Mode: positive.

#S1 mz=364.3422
strong (>30%): 151.0966 [C6H15O4+] 89.0597
medium (5-30%): 133.0862 90.9766 152.1000
weak (<5%): 107.0704 90.0631 158.9643
-> [M+NH4]+ of C20H42O4; a weak lead is 2-[2-(2-tetradecoxyethoxy)ethoxy]ethanol, CCCCCCCCCCCCCCOCCOCCOCCO or something close to it. Likely class: Organooxygen compounds. tR 6.7 min.
Chance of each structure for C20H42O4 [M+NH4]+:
  2-[2-(2-tetradecoxyethoxy)ethoxy]ethanol, CCCCCCCCCCCCCCOCCOCCOCCO, p=0.52
  2-[2-(2-tetradecan-2-yloxyethoxy)ethoxy]ethanol, CCCCCCCCCCCCC(C)OCCOCCOCCO, p=0.05
  none of these, p=0.43

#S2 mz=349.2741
strong (>30%): 349.2737 [C22H37O3+ (precursor)] 179.1434 [C12H19O+] 89.0597 123.0809 [C8H11O+]
medium (5-30%): 90.9768 151.0970 64.9779 109.0651 [C7H9O+] 71.0860 [C5H11+] 293.2108 [C18H29O3+ (C4H8 lost)] 95.0855 [C7H11+] 91.8886 338.8939 306.1857
-> Tentative composition C22H37O3+. tR 6.7 min.
Chance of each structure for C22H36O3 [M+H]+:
  CCCCCCCCCCCCCCCC1=CC(=O)C=C(OC)C1=O, p=0.17
  CC(C)=CCCC(C)C=CCC(=O)OC(O)=CC(C)CCC=C(C)C, p=0.08
  12,15-Epoxy-13,14-dimethyleicosa-10,12,14-trienoic acid, CCCCCc1oc(C=CCCCCCCCCC(=O)O)c(C)c1C, p=0.07
  CCCC=Cc1oc(CCCCCCCCCCC(=O)O)c(C)c1C, p=0.06
  none of these, p=0.62

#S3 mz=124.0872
strong (>30%): 124.0872 [C6H10N3+ (precursor)]
medium (5-30%): 84.0445 83.0605 [C4H7N2+ (C2H3N lost)]
weak (<5%): 107.0605 [C6H7N2+ (NH3 lost)] 82.0527 81.0449 [C4H5N2+ (C2H5N lost)]
-> Ion formula C6H10N3+; adduct and structure open. tR 6.7 min.

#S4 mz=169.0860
strong (>30%): 109.0650 [C7H9O+ (C2H4O2 lost)] 111.0442 [C6H7O2+ (C3H6O lost)] 123.0806 [C8H11O+ (CH2O2 lost)] 111.0917 169.0859 [C9H13O3+ (precursor)] 127.0756 [C7H11O2+ (C2H2O lost)]
medium (5-30%): 100.1121 81.0701 [C6H9+ (C3H4O3 lost)] 111.0806 [C7H11O+ (C2H2O2 lost)] 151.0756 [C9H11O2+ (H2O lost)] 59.0608 69.0338 [C4H5O+] 85.0648 [C5H9O+ (C4H4O2 lost)] 98.0712
-> Ion C9H13O3+, likely [M+H]+ of C9H12O3; structure open. tR 6.8 min.
Chance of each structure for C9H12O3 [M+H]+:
  3-methyl-2-(3-oxobutyl)-2H-furan-5-one, CC(=O)CCC1OC(=O)C=C1C, p=0.04
  2-acetyl-5-methylcyclohexane-1,3-dione, CC(=O)C1C(=O)CC(C)CC1=O, p=0.04
  2-(3-oxobutyl)cyclopentane-1,3-dione, CC(=O)CCC1C(=O)CCC1=O, p=0.03
  none of these, p=0.89

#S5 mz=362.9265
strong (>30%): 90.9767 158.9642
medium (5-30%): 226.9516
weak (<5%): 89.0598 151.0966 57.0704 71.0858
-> Reads as salt cluster ion (C5H5O10Na6+). tR 6.8 min.

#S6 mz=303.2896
strong (>30%): 71.0858 [C5H11+] 57.0704 [C4H9+] 90.9767 85.1013 [C6H13+]
medium (5-30%): 59.0496 [C3H7O+] 162.9067 58.0737
weak (<5%): 99.1169 [C7H15+] 72.0891 86.1046 177.9531 117.0913 236.9068 256.3236
-> [M+H]+ of C18H38O3; a weak lead is 1-(1-dodecoxypropan-2-yloxy)propan-2-ol, CCCCCCCCCCCCOCC(C)OCC(C)O or something close to it. Likely class: Organooxygen compounds. tR 6.8 min.
Chance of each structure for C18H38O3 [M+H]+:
  1-(1-dodecoxypropan-2-yloxy)propan-2-ol, CCCCCCCCCCCCOCC(C)OCC(C)O, p=0.54
  2-(2-dodecoxypropoxy)propan-1-ol, CCCCCCCCCCCCOC(C)COC(C)CO, p=0.08
  2-(2-tetradecoxyethoxy)ethanol, CCCCCCCCCCCCCCOCCOCCO, p=0.03
  none of these, p=0.35

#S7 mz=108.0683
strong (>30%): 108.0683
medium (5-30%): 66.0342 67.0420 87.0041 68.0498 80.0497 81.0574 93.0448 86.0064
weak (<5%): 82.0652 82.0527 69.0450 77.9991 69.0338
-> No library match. Formula: undetermined. Mass differences fit HCN to 81.0574. Low-mass fragments fit 93.0448 C5H5N2+, 80.0497 C5H6N+, 69.0450 C3H5N2+, 68.0498 C4H6N+, 66.0342 C4H4N+. tR 6.8 min.

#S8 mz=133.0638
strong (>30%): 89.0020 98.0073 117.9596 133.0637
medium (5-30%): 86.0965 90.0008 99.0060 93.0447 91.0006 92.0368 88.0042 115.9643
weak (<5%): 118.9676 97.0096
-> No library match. Formula: undetermined. Low-mass fragments fit 93.0447 C5H5N2+, 86.0965 C5H12N+. tR 6.8 min.

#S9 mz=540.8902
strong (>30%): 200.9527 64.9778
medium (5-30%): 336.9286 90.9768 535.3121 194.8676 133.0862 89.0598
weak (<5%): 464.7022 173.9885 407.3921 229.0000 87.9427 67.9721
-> Reads as inorganic or metal-containing ion. tR 6.8 min.

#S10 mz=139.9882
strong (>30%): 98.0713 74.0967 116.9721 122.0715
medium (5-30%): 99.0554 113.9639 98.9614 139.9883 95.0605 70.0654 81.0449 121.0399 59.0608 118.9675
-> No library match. Formula: undetermined. tR 6.8 min.

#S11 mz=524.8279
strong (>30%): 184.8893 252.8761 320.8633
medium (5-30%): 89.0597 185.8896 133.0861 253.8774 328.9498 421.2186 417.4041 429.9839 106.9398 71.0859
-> Reads as inorganic or metal-containing ion. This scan alone may not settle the call. tR 6.9 min.

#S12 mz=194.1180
strong (>30%): 194.1180 [C11H16NO2+ (precursor)] 135.0443 [C8H7O2+ (C3H9N lost)] 89.0598 124.0872
medium (5-30%): 136.0872 58.0656 [C3H8N+] 149.0600 [C9H9O2+ (C2H7N lost)] 153.1136 133.0863 114.1027 137.0964 [C9H13O+ (C2H3NO lost)] 112.0872 135.0669 172.9778
-> Ion C11H16NO2+, likely [M+H]+ of C11H15NO2; structure open. This scan alone may not settle the call. tR 6.9 min.

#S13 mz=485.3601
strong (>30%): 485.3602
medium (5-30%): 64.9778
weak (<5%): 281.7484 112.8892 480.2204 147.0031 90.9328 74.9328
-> Ion formula C29H50NaO4+; adduct and structure open. This ion alone may not settle the call. tR 6.9 min.

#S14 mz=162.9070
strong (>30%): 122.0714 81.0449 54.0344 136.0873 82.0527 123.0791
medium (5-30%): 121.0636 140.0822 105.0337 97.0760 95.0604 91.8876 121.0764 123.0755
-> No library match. Formula: undetermined. tR 6.9 min.

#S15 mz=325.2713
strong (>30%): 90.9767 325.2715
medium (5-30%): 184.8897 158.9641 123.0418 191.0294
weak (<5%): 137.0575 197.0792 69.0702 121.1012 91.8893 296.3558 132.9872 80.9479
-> Ion formula C18H38NaO3+; adduct and structure open. This ion alone may not settle the call. Much of the strong signal is not assigned to this ion. tR 6.9 min.

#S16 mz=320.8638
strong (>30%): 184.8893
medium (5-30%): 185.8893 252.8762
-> Reads as inorganic or metal-containing ion. tR 6.9 min.

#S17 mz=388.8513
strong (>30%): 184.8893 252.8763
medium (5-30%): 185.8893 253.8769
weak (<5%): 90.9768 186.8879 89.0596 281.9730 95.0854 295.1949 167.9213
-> Reads as inorganic or metal-containing ion. tR 6.9 min.

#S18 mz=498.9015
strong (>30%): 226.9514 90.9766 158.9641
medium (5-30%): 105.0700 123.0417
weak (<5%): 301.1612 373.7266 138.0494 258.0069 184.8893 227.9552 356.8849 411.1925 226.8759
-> Reads as salt cluster ion (C7H3O10F6Na6+). tR 6.9 min.

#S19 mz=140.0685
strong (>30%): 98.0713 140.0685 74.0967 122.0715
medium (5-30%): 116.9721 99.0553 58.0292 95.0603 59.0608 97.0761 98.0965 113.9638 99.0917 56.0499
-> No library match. Formula: undetermined. Low-mass fragments fit 99.0553 C4H7N2O+, 98.0713 C4H8N3+, 95.0603 C5H7N2+, 59.0608 C2H7N2+, 58.0292 C2H4NO+, 56.0499 C3H6N+. tR 7.0 min.

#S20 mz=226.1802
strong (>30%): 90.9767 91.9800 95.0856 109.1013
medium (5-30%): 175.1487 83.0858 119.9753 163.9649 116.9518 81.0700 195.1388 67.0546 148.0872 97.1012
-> Tentative composition C13H24NO2+. This scan alone may not settle the call. tR 7.0 min.

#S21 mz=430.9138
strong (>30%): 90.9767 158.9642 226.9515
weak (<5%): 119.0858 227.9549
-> Reads as salt cluster ion (C6H6O12Na7+). tR 7.0 min.

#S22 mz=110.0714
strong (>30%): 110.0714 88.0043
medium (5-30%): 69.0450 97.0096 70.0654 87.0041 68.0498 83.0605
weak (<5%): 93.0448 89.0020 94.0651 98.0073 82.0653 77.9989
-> Ion formula C5H8N3+; adduct and structure open. tR 7.0 min.

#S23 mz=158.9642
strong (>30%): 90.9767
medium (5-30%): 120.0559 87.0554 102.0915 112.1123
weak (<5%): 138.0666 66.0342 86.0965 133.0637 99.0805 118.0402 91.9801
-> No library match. Formula: undetermined. tR 7.0 min.

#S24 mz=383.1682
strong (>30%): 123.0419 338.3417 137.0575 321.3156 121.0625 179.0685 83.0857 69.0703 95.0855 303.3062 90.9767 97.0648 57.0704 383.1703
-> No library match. Formula: undetermined. Low-mass fragments fit 97.0648 C6H9O+, 95.0855 C7H11+, 83.0857 C6H11+, 69.0703 C5H9+, 57.0704 C4H9+. tR 7.1 min.

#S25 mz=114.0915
strong (>30%): 114.0915 [C6H12NO+ (precursor)]
medium (5-30%): 83.0605 73.0763 72.0811 [C4H10N+ (C2H2O lost)] 70.0654 [C4H8N+ (C2H4O lost)] 96.0808 [C6H10N+ (H2O lost)] 56.0500 [C3H6N+ (C3H6O lost)] 79.0544 [C6H7+ (H2O + NH3 lost)] 97.0761
weak (<5%): 95.0604 69.0702 [C5H9+ (CH3NO lost)] 97.0649 [C6H9O+ (NH3 lost)] 54.0343 [C3H4N+ (C3H8O lost)] 58.0656 [C3H8N+ (C3H4O lost)]
-> Ion C6H12NO+, likely [M+H]+ of C6H11NO; structure open. tR 7.1 min.

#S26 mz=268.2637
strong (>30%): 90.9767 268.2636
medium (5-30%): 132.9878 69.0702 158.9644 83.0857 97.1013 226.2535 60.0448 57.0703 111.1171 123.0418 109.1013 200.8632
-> Tentative composition C17H34NO+. tR 7.1 min.

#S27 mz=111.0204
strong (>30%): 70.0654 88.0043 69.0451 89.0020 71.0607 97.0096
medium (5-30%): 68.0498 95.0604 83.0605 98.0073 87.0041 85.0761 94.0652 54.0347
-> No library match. Formula: undetermined. tR 7.1 min.

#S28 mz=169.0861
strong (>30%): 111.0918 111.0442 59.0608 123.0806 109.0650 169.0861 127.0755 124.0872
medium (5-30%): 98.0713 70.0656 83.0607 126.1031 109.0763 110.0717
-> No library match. Formula: undetermined. Mass differences fit C2H2O to 127.0755, CH2O2 to 123.0806, C2H4O2 to 109.0650. Low-mass fragments fit 127.0755 C7H11O2+, 124.0872 C6H10N3+, 123.0806 C8H11O+, 111.0918 C6H11N2+, 111.0442 C6H7O2+, 110.0717 C5H8N3+, 109.0763 C6H9N2+, 109.0650 C7H9O+, 98.0713 C4H8N3+, 59.0608 C2H7N2+. tR 7.1 min.

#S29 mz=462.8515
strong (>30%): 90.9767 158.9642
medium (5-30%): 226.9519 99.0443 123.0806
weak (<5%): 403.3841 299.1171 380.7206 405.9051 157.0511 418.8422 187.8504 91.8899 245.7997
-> Reads as salt cluster ion (C4H8O10Cl2Na6K+). tR 7.2 min.

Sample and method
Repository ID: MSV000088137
